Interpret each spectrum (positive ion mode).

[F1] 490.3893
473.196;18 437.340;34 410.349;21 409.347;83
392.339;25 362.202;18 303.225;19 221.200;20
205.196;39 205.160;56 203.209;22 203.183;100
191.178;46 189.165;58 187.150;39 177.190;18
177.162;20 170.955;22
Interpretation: The ion is C30H52NO4+. Some main peaks are unassigned, so the spectrum may be mixed. RT 405 s.

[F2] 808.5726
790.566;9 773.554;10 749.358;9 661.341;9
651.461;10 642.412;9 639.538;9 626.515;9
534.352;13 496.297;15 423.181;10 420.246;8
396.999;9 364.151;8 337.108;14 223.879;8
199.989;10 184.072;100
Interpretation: Tentative composition C42H83NO11P+. This scan alone may not settle the call. RT 452 s.
Peak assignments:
  m/z 184.072 C9H12O4+•
  m/z 364.151 C15H27NO7P+
  m/z 626.515 C40H68NO4+
  m/z 651.461 C34H68O9P+
  m/z 773.554 C42H80NO9P+•
Structure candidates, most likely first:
  CCCCCCCCCCCCCCCC(=O)OCC(COP(=O)([O-])OCC[N+](C)(C)C)OC(=O)CCCCCCCC1OOC(CCCCCCCC)O1 as [M+H]+ 24%
  CCCCCCCCCCCCCCCC(=O)OCC(COP(=O)(O)OCC[N+](C)(C)C)OC(=O)CCCCCCCC1OOOC1CCCCCCCC as [M]+ 3%
  other 73%

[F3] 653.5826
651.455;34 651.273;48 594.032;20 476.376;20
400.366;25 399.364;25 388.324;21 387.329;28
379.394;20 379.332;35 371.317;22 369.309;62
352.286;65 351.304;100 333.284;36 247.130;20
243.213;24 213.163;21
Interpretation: Tentative composition C39H77N2O5+. RT 526 s.

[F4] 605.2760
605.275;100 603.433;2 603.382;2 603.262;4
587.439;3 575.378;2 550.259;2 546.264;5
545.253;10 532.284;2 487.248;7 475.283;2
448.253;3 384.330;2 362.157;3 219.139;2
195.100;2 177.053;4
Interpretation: Tentative composition C36H37N4O5+. RT 537 s.

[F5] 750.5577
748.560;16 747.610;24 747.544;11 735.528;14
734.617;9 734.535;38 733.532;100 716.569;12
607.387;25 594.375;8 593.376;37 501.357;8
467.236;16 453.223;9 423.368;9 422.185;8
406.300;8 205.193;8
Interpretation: Mass differences fit NH3 to 733.532, H2S to 716.569. RT 639 s.

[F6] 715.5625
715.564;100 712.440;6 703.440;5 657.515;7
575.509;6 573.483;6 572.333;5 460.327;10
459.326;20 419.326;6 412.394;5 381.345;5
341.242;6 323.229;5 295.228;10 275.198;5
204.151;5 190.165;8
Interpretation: Tentative composition C46H76NaO4+. This scan alone may not settle the call. RT 674 s.

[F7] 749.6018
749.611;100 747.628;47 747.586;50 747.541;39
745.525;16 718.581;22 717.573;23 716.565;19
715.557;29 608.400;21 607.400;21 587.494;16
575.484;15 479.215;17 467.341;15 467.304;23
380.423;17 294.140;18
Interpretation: Mass differences fit CH4O to 717.573. RT 689 s.

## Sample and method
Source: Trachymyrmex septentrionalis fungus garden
MS platform: maXis
Material: fungus garden
Method: C18 reversed phase, ESI, maXis Q-TOF
Extract: dichloromethane/methanol
Data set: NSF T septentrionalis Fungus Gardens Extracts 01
